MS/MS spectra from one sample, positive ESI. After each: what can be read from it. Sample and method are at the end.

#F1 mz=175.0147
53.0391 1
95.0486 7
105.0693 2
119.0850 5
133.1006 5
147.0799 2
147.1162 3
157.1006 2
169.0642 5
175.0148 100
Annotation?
Best ion formula, uncertain: C6H8O4P+. This spectrum alone may not be enough to confirm it. It comes off at 661 s.

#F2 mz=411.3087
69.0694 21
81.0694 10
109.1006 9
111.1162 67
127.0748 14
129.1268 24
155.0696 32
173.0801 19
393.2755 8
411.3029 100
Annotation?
Candidate ion formulas, none certain: C24H43O5+ (84% of fragment height). If right, neutral C24H42O5, [M+H]+. Under C24H43O5+: fragments: 173.0801 C8H13O4+, 155.0696 C8H11O3+, 129.1268 C8H17O+, 127.0748 C7H11O2+, 111.1162 C8H15+, 109.1006 C8H13+, 81.0694 C6H9+, 69.0694 C5H9+. It comes off at 599 s.

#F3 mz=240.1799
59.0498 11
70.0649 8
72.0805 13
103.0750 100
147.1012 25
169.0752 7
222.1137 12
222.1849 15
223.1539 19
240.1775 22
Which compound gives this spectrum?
Likely Tetraglyme, COCCOCCOCCOCCOC (C10H22O5, [M+NH4]+). Class: Organooxygen compounds. (p = 0.85). It comes off at 208 s.
Chance of each structure for C10H22O5 [M+NH4]+: Tetraglyme, COCCOCCOCCOCCOC: 85%; none of these: 15%
Peaks: 59.0498 = C3H7O+; 103.0750 = C5H11O2+ from *CCOCCOC; 147.1012 = C7H15O3+ from *CCOCCOCCOC; 223.1539 = C10H23O5+; 240.1775 = C10H26NO5+ (precursor)

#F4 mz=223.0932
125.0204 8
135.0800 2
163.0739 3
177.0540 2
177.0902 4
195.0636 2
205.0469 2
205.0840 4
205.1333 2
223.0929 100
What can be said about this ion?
Best ion formula, uncertain: C10H16NaO4+. It comes off at 140 s.

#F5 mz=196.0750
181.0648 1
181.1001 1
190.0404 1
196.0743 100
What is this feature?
Best ion formula, uncertain: C13H10NO+. It comes off at 382 s.

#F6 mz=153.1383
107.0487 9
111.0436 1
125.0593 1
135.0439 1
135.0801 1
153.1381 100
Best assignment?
No annotation. It comes off at 135 s.

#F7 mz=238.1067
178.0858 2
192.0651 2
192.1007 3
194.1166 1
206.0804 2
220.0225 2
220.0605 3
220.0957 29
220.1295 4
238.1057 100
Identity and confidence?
Ion C12H16NO4+, likely [M+H]+ of C12H15NO4; structure open. (p = 0.86). It comes off at 61 s.
Peaks: 178.0858 = C10H12NO2+; 192.0651 = C10H10NO3+; 192.1007 = C11H14NO2+; 194.1166 = C11H16NO2+; 206.0804 = C11H12NO3+; 220.0957 = C12H14NO3+; 238.1057 = C12H16NO4+ (precursor)

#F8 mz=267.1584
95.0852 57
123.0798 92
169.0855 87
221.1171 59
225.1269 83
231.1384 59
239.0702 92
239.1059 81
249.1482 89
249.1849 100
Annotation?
Ion C15H23O4+, likely [M+H]+ of C15H22O4; structure open. (p = 0.72). It comes off at 950 s.
Peaks: 95.0852 = C7H11+; 123.0798 = C8H11O+; 169.0855 = C9H13O3+; 221.1171 = C13H17O3+; 249.1482 = C15H21O3+

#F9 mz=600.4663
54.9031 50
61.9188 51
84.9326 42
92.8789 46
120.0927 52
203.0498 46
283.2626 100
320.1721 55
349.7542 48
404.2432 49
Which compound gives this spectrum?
Ion formula C30H66NO10+; adduct and structure open. A better scan would help confirm this. It comes off at 580 s.

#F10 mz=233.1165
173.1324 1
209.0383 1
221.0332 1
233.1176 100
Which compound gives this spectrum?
Ion formula C14H17O3+; adduct and structure open. A better scan would help confirm this. It comes off at 371 s.

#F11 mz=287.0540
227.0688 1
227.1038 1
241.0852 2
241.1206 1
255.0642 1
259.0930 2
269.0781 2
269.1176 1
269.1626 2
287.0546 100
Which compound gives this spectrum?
Unknown. It comes off at 280 s.

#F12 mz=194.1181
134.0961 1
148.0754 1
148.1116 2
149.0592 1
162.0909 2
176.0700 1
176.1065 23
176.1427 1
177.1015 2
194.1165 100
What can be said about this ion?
Neutral losses: H2O to 176.1065. By mass alone: 148.1116 C10H14N+. It comes off at 37 s.

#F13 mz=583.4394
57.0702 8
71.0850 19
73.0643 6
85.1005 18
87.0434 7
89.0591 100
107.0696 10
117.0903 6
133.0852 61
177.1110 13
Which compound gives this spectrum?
Likely Polidocanol, CCCCCCCCCCCCOCCOCCOCCOCCOCCOCCOCCOCCOCCO or a close isomer (C30H62O10, [M+H]+). Class: Organooxygen compounds. (p = 0.85). It comes off at 640 s.
Chance of each structure for C30H62O10 [M+H]+: Polidocanol, CCCCCCCCCCCCOCCOCCOCCOCCOCCOCCOCCOCCOCCO: 85%; none of these: 15%
Peaks: 57.0702 = C4H9+; 71.0850 = C5H11+; 73.0643 = C4H9O+; 85.1005 = C6H13+; 87.0434 = C4H7O2+; 89.0591 = C4H9O2+; 107.0696 = C4H11O3+; 117.0903 = C6H13O2+; 133.0852 = C6H13O3+; 177.1110 = C8H17O4+

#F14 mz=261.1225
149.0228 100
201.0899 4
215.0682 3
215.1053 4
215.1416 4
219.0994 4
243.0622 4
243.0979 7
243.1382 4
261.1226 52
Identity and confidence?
Best ion formula, uncertain: C14H17N2O3+. (p = 0.51). It comes off at 270 s.
Peaks: 149.0228 = C8H5O3+; 201.0899 = C13H13O2+; 261.1226 = C14H17N2O3+ (precursor)

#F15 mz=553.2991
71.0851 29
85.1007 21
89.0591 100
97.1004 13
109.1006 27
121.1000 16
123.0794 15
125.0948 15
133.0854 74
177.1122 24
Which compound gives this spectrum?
By mass alone: 133.0854 C6H13O3+, 123.0794 C8H11O+, 109.1006 C8H13+, 97.1004 C7H13+, 89.0591 C4H9O2+, 85.1007 C6H13+, 71.0851 C5H11+. It comes off at 619 s.

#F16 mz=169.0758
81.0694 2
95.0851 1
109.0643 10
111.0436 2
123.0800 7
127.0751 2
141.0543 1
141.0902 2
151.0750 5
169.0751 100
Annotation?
By mass alone: 95.0851 C7H11+, 81.0694 C6H9+. It comes off at 137 s.

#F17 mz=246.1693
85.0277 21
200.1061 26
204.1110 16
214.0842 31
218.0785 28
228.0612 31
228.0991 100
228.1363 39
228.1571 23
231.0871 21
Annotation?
Best ion formula, uncertain: C12H24NO4+. It comes off at 140 s.

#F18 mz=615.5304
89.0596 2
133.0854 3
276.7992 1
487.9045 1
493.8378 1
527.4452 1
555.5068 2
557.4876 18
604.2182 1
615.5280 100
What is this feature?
Best ion formula, uncertain: C38H72NaO4+. (p = 0.67). It comes off at 782 s.
Peaks: 557.4876 = C35H66NaO3+; 615.5280 = C38H72NaO4+ (precursor)

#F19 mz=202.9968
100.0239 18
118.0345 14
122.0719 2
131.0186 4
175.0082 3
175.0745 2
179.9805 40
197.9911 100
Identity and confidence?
Likely magnesium adduct ion: MgC4H7N2O4S+. (p = 0.50). It comes off at 44 s.

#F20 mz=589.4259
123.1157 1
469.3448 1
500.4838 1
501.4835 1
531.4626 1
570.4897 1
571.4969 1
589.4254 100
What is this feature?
Best ion formula, uncertain: C30H62NaO9+. This ion alone may not settle the call. It comes off at 733 s.

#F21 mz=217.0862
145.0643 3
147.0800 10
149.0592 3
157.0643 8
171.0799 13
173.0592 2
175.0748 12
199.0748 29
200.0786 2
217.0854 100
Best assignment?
Neutral losses: H2O to 199.0748, C2H2O to 175.0748, CH2O2 to 171.0799, C2H4O2 to 157.0643. It comes off at 308 s.

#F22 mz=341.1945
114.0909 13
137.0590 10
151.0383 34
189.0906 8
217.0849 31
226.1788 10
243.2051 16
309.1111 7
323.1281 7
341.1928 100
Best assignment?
Best ion formula, uncertain: C18H29O6+. This ion alone may not settle the call. It comes off at 378 s.

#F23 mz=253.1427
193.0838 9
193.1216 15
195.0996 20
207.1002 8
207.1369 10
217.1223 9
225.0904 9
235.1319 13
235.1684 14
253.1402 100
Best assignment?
Neutral losses: H2O to 235.1319, 2 H2O to 217.1223, CH2O2 to 207.1369, C2H4O2 to 193.1216. It comes off at 885 s.

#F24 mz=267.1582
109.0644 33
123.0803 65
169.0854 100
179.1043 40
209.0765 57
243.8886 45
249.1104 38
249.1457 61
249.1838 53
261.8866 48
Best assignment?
Ion C15H23O4+, likely [M+H]+ of C15H22O4; structure open. (p = 0.71). It comes off at 867 s.
Peaks: 109.0644 = C7H9O+; 123.0803 = C8H11O+; 169.0854 = C9H13O3+

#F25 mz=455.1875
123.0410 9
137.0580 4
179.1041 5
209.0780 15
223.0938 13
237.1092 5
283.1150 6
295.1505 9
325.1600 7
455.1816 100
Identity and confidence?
Unknown. It comes off at 396 s.

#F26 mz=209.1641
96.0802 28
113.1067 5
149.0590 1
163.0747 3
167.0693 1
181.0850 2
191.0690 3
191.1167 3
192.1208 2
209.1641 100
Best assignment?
Ion formula C12H21N2O+; adduct and structure open. A better scan would help confirm this. (p = 0.97). It comes off at 130 s.
Chance of each structure for C12H20N2O [M+H]+: 1-(3,4,5,6-tetrahydro-2H-azepin-7-yl)azepan-2-one, O=C1CCCCCN1C1=NCCCCC1: 11%; none of these: 89%
Peaks: 96.0802 = C6H10N+; 113.1067 = C6H13N2+; 209.1641 = C12H21N2O+ (precursor)

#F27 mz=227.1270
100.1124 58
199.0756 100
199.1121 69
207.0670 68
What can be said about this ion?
Ion formula C12H19O4+; adduct and structure open. A better scan would help confirm this. It comes off at 378 s.

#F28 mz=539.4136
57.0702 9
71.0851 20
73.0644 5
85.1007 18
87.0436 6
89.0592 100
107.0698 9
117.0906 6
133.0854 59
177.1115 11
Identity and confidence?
Likely Octaethylene glycol monododecyl ether, CCCCCCCCCCCCOCCOCCOCCOCCOCCOCCOCCOCCO or a close isomer (C28H58O9, [M+H]+). Class: Organooxygen compounds. (p = 0.70). It comes off at 637 s.
Chance of each structure for C28H58O9 [M+H]+: Octaethylene glycol monododecyl ether, CCCCCCCCCCCCOCCOCCOCCOCCOCCOCCOCCOCCO: 70%; none of these: 30%
Peaks: 57.0702 = C4H9+; 71.0851 = C5H11+; 73.0644 = C4H9O+; 85.1007 = C6H13+; 87.0436 = C4H7O2+; 89.0592 = C4H9O2+; 107.0698 = C4H11O3+; 117.0906 = C6H13O2+; 133.0854 = C6H13O3+; 177.1115 = C8H17O4+

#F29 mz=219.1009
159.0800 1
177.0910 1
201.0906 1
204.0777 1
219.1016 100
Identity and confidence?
Ion C13H15O3+, likely [M+H]+ of C13H14O3; structure open. (p = 0.87). It comes off at 315 s.
Peaks: 159.0800 = C11H11O+; 177.0910 = C11H13O2+; 201.0906 = C13H13O2+; 204.0777 = C12H12O3+•; 219.1016 = C13H15O3+ (precursor)

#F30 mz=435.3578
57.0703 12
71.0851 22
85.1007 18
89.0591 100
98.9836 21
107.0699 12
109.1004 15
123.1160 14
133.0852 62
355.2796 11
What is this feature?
Ion formula C24H52O4P+; adduct and structure open. A better scan would help confirm this. It comes off at 720 s.

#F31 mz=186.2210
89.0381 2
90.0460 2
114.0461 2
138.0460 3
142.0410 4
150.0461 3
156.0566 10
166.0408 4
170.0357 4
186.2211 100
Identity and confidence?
No annotation. It comes off at 423 s.

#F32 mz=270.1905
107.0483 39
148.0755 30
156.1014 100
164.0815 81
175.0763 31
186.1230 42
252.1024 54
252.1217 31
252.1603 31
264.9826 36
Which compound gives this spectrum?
Best ion formula, uncertain: C11H28NO6+. A better scan would help confirm this. It comes off at 180 s.

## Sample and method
Source given for the study: environmental samples
Mass spectrometer: LTQ Orbitrap Elite
Sample metadata: material: sea spray aerosol on filter
Data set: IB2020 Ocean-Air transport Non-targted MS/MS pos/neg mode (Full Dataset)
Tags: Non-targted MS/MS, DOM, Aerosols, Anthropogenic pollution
